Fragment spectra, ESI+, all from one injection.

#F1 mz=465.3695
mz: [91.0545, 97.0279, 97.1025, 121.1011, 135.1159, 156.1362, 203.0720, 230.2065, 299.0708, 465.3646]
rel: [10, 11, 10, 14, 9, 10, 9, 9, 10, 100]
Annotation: The ion is C30H50NaO2+. Another ion of the same compound would help confirm this. RT 8.8 min.

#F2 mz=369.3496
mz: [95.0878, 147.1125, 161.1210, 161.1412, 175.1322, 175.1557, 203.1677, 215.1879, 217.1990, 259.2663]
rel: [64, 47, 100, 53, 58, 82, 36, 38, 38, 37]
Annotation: The ion is C27H45+. A better scan would help confirm this. RT 9.7 min.

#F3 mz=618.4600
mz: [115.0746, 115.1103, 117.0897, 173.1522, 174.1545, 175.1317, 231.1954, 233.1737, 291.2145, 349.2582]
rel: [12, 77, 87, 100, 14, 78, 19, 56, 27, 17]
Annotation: Formula candidates: C33H64NO9+ (76% of fragment height). RT 9.1 min.

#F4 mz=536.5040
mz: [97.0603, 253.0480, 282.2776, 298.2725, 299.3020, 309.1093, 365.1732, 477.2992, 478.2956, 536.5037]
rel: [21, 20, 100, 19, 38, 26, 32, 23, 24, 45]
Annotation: The ion is C34H66NO3+. A better scan would help confirm this. Much of the strong signal is not assigned to this ion. RT 8.9 min.

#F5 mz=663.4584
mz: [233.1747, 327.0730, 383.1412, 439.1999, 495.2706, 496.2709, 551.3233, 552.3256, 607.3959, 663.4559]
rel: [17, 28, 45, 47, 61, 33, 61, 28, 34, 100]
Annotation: The ion is C42H64O4P+. A better scan would help confirm this. RT 9.3 min.

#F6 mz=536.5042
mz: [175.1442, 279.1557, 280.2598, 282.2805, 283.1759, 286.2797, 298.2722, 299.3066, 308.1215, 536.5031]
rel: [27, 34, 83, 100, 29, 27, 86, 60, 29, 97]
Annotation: Ion formula probably C34H66NO3+. Much of the strong signal is not assigned to this ion. RT 8.9 min.

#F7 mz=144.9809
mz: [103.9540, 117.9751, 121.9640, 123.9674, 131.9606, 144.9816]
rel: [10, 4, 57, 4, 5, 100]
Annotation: Reads as inorganic or metal-containing ion. RT 8.8 min.

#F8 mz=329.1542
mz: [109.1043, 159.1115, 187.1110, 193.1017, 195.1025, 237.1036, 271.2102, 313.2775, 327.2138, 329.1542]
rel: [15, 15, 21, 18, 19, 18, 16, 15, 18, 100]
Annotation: Ion formula probably C23H21O2+. Possibly formed in the source. RT 9.0 min.

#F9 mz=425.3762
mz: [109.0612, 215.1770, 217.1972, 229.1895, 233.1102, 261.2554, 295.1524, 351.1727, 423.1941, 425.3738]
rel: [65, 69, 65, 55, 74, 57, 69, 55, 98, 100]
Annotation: Ion formula probably C30H49O+. A better scan would help confirm this. Much of the strong signal is not assigned to this ion. RT 8.8 min.

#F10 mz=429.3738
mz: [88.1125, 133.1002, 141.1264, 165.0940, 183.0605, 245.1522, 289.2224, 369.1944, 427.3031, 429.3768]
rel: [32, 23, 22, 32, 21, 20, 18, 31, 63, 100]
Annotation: Fragments with one fitting formula: 133.1002 C10H13+, 88.1125 C5H14N+. RT 9.8 min.

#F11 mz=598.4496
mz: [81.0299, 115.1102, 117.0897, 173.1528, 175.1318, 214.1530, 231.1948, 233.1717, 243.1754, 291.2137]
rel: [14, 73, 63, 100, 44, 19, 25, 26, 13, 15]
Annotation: Ion C30H64NO10+, likely [M+NH4]+ of C30H60O10; structure open. RT 8.9 min.
Peak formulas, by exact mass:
115.1102: C7H15O+
117.0897: C6H13O2+
173.1528: C10H21O2+
175.1318: C9H19O3+
231.1948: C13H27O3+
233.1717: C12H25O4+
291.2137: C15H31O5+

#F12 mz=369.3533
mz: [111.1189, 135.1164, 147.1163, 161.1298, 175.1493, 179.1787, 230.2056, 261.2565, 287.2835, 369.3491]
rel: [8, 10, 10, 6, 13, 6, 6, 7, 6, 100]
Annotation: Ion formula probably C27H45+. RT 9.6 min.

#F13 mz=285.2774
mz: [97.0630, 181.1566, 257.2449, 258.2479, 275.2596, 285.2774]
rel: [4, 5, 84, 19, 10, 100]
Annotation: Tentatively ethyl hexadecanoate, CCCCCCCCCCCCCCCC(=O)OCC or a related isomer (C18H36O2, [M+H]+). Class: Fatty Acyls. RT 8.8 min.
Candidates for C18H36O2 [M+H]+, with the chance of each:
ethyl hexadecanoate, CCCCCCCCCCCCCCCC(=O)OCC: 69%
something else: 31%
Peak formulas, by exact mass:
97.0630: C6H9O+
257.2449: C16H33O2+ (C2H4 lost)
285.2774: C18H37O2+ (precursor)

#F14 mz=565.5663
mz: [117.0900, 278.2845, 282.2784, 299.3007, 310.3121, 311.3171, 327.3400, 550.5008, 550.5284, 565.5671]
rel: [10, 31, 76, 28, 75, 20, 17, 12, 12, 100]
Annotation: Ion formula probably C36H73N2O2+. RT 9.8 min.

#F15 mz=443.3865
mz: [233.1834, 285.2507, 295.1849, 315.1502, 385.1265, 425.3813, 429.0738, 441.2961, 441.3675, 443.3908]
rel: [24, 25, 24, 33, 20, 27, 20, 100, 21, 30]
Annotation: Ion formula probably C30H51O2+. Much of the strong signal is not assigned to this ion. RT 8.8 min.

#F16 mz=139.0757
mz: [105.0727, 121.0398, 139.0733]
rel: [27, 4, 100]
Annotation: Ion formula probably C8H11O2+. A better scan would help confirm this. RT 9.4 min.

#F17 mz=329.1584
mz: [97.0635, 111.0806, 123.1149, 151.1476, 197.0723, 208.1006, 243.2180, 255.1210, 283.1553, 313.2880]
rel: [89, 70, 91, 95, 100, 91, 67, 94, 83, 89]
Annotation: Fragments with one fitting formula: 151.1476 C11H19+, 111.0806 C7H11O+. RT 8.9 min.

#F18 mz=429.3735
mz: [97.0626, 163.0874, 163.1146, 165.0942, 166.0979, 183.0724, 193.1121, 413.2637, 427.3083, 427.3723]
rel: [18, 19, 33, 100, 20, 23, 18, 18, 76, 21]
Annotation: The ion is C29H49O2+. A better scan would help confirm this. Much of the strong signal is not assigned to this ion. RT 9.7 min.

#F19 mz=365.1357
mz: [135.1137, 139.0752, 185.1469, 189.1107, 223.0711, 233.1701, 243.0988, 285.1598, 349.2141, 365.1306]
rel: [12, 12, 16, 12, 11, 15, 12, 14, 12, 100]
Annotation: The ion is C20H22NaO5+. Another ion of the same compound would help confirm this. RT 9.6 min.

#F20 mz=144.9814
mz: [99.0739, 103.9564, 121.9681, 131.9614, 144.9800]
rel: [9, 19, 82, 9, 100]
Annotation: Reads as inorganic or metal-containing ion. RT 9.3 min.

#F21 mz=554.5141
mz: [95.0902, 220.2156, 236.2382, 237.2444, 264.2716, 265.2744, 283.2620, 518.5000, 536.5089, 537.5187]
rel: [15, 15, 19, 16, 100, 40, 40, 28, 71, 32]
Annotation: The ion is C34H68NO4+. RT 9.6 min.

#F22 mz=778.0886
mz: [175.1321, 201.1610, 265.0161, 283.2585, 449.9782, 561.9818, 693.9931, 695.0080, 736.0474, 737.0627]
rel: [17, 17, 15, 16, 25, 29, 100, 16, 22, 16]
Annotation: Not annotated. RT 9.2 min.

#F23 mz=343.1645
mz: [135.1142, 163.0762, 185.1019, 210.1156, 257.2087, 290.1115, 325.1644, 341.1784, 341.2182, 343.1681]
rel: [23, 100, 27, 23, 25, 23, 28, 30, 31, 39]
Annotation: Ion C19H23N2O4+, likely [M+H]+ of C19H22N2O4; structure open. Much of the strong signal is not assigned to this ion. RT 9.4 min.

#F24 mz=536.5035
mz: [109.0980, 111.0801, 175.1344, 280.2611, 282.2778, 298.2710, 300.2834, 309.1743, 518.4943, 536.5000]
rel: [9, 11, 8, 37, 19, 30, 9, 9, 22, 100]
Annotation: Ion formula probably C34H66NO3+. RT 9.0 min.

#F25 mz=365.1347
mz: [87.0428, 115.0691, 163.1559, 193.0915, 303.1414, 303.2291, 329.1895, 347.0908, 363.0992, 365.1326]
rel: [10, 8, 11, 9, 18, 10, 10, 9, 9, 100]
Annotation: Ion formula probably C20H22NaO5+. Another ion of the same compound would help confirm this. RT 9.7 min.

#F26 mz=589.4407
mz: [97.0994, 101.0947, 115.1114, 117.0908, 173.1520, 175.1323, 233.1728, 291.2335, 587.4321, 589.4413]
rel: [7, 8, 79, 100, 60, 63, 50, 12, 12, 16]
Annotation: Fragments with one fitting formula: 97.0994 C7H13+. RT 8.9 min.

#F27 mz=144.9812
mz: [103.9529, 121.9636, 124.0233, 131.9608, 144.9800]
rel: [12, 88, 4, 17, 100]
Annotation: Reads as inorganic or metal-containing ion. RT 8.8 min.

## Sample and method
Species: Homo sapiens
Instrument: maXis
Preparation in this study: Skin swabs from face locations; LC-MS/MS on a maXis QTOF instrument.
This injection: material: facial skin swab; treatment: Colgate facial cleanser; time: day 1, 0 hours after first use
Study: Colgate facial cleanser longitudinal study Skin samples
